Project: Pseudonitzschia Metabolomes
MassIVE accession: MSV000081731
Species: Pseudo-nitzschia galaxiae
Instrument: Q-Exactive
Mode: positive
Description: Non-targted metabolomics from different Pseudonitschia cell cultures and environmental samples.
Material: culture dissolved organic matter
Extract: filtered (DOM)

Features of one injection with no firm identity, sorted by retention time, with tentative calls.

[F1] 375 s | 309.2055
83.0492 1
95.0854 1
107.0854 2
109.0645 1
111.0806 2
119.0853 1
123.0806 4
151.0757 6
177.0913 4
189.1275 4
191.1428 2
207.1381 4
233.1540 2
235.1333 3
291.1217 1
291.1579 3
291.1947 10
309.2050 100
Best ion formula, uncertain: C18H29O4+. A better scan would help confirm this.
Peak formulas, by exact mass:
  83.0492: C5H7O+
  95.0854: C7H11+
  107.0854: C8H11+
  109.0645: C7H9O+
  111.0806: C7H11O+ (C11H18O3 lost)
  119.0853: C9H11+ (C9H18O4 lost)
  123.0806: C8H11O+ (C10H18O3 lost)
  151.0757: C9H11O2+ (C9H18O2 lost)
  177.0913: C11H13O2+ (C7H16O2 lost)
  189.1275: C13H17O+ (C5H12O3 lost)
  191.1428: C13H19O+ (C5H10O3 lost)
  207.1381: C13H19O2+ (C5H10O2 lost)
  233.1540: C15H21O2+ (C3H8O2 lost)
  235.1333: C14H19O3+ (C4H10O lost)
  291.1947: C18H27O3+ (H2O lost)
  309.2050: C18H29O4+ (precursor)

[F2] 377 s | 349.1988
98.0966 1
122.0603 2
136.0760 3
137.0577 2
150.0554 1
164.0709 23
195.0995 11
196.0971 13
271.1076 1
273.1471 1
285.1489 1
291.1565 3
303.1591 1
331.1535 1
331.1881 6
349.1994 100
Best ion formula, uncertain: C18H30NaO5+.

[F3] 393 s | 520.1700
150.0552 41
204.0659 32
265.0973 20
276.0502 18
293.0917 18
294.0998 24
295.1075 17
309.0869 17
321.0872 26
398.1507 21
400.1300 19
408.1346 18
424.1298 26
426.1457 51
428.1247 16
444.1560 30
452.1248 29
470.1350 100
Best ion formula, uncertain: C27H26N3O8+.
Peak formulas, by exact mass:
  150.0552: C8H8NO2+
  204.0659: C11H10NO3+
  265.0973: C16H13N2O2+
  276.0502: C13H10NO6+
  293.0917: C17H13N2O3+
  294.0998: C17H14N2O3+•
  295.1075: C17H15N2O3+
  309.0869: C17H13N2O4+
  321.0872: C18H13N2O4+ (C9H13NO4 lost)
  398.1507: C24H20N3O3+ (C3H6O5 lost)
  400.1300: C23H18N3O4+ (C4H8O4 lost)
  408.1346: C25H18N3O3+ (C2H8O5 lost)
  424.1298: C25H18N3O4+ (C2H8O4 lost)
  426.1457: C25H20N3O4+ (C2H6O4 lost)
  428.1247: C24H18N3O5+ (C3H8O3 lost)
  444.1560: C25H22N3O5+ (C2H4O3 lost)
  452.1248: C26H18N3O5+ (CH8O3 lost)
  470.1350: C26H20N3O6+ (CH6O2 lost)

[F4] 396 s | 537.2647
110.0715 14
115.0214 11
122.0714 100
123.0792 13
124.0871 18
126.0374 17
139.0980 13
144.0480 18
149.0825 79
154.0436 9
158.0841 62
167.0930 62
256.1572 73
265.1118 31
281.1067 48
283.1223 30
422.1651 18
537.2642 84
Small ions: 167.0930 C7H11N4O+, 149.0825 C7H9N4+, 139.0980 C6H11N4+, 124.0871 C6H10N3+, 122.0714 C6H8N3+, 110.0715 C5H8N3+. Ranked ion formulas (unconfirmed): C28H37N6O3S+, score 0.13. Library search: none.

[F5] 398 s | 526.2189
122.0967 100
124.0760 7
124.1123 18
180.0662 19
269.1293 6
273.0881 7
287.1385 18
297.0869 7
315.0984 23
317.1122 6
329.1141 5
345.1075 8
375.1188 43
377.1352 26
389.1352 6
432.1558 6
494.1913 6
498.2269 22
Best ion formula, uncertain: C27H32N3O8+.
Peak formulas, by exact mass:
  122.0967: C8H12N+
  124.0760: C7H10NO+
  124.1123: C8H14N+
  180.0662: C9H10NO3+
  269.1293: C16H17N2O2+
  273.0881: C14H13N2O4+
  287.1385: C16H19N2O3+
  297.0869: C16H13N2O4+
  315.0984: C16H15N2O5+
  317.1122: C16H17N2O5+
  329.1141: C17H17N2O5+ (C10H15NO3 lost)
  345.1075: C17H17N2O6+ (C10H15NO2 lost)
  375.1188: C18H19N2O7+ (C9H13NO lost)
  377.1352: C18H21N2O7+ (C9H11NO lost)
  389.1352: C19H21N2O7+ (C8H11NO lost)
  432.1558: C24H22N3O5+ (C3H10O3 lost)
  494.1913: C26H28N3O7+ (CH4O lost)

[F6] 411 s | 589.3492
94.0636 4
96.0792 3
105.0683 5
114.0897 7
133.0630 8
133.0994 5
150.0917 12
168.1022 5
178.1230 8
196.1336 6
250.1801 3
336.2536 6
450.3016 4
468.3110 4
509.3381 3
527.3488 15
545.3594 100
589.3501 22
Best ion formula, uncertain: C32H49N2O8+.
Peak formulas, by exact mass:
  150.0917: C9H12NO+
  168.1022: C9H14NO2+
  178.1230: C11H16NO+
  196.1336: C11H18NO2+
  336.2536: C20H34NO3+
  527.3488: C31H47N2O5+ (CH2O3 lost)
  545.3594: C31H49N2O6+ (CO2 lost)
  589.3501: C32H49N2O8+ (precursor)

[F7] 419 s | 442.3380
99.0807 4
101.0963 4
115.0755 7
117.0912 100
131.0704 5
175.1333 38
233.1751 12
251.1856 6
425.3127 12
Likely PPG (7), CC(O)COC(C)COC(C)COC(C)COC(C)COC(C)COC(C)CO (C21H44O8, [M+NH4]+).
Possible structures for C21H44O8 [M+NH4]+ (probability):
  PPG (7), CC(O)COC(C)COC(C)COC(C)COC(C)COC(C)COC(C)CO, p=0.76
  CC(O)COCC(C)OCC(C)OCC(C)OCC(C)OCC(C)OCC(C)O, p=0.04
  other, p=0.20
Peak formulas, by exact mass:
  115.0755: C6H11O2+
  117.0912: C6H13O2+
  131.0704: C6H11O3+
  175.1333: C9H19O3+
  233.1751: C12H25O4+
  251.1856: C12H27O5+ (C9H21NO3 lost)
  425.3127: C21H45O8+ (NH3 lost)

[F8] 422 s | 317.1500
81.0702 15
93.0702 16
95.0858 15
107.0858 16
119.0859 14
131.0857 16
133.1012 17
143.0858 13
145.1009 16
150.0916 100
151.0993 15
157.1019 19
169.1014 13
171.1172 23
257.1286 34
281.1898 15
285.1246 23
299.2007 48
Ion C17H21N2O4+, likely [M+H]+ of C17H20N2O4; structure open. A better scan would help confirm this.
Peak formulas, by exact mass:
  81.0702: C6H9+
  93.0702: C7H9+
  95.0858: C7H11+
  107.0858: C8H11+
  119.0859: C9H11+ (C8H10N2O4 lost)
  131.0857: C10H11+ (C7H10N2O4 lost)
  133.1012: C10H13+ (C7H8N2O4 lost)
  143.0858: C11H11+ (C6H10N2O4 lost)
  145.1009: C11H13+ (C6H8N2O4 lost)
  150.0916: C9H12NO+ (C8H9NO3 lost)
  151.0993: C9H13NO+•
  157.1019: C12H13+ (C5H8N2O4 lost)
  169.1014: C13H13+ (C4H8N2O4 lost)
  171.1172: C13H15+ (C4H6N2O4 lost)
  257.1286: C15H17N2O2+ (C2H4O2 lost)
  285.1246: C16H17N2O3+ (CH4O lost)
